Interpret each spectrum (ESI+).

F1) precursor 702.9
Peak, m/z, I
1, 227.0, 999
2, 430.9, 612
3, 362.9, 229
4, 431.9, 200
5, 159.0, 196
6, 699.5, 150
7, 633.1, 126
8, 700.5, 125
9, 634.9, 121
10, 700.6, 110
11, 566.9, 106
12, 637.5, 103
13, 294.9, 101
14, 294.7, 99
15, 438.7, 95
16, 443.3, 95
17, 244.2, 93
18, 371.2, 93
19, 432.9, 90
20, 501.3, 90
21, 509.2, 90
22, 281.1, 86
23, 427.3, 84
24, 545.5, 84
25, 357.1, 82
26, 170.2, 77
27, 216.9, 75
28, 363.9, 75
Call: Probably not a sample metabolite as such: salt cluster ion, C10H6O16F6Na9+. This scan alone may not settle the call. Confidence 0.72. Eluted at 19.9 min.

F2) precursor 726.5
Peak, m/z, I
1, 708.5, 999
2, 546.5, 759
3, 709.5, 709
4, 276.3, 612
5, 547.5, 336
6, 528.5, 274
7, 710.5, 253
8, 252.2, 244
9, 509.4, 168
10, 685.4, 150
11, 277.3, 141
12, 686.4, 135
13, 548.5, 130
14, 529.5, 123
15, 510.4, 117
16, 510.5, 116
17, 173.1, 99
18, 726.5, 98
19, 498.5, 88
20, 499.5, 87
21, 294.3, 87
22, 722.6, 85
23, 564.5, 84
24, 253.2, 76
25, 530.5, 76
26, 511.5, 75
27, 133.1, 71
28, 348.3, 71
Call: Tentatively the lipid HexCer 35:3;O3 (C41H75NO9, [M+H]+). Confidence 0.58. Eluted at 20.1 min.

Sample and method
Organism or sample type: Peltigera hymenina (lichen)
Instrument: maXis
This injection: material: lichen surface scrape; extract: 50:50 acetonitrile/water; method: UHPLC C18, Maxis Q-TOF, positive ESI
Title: Peltigera sp Lichen Average Surface Scrape
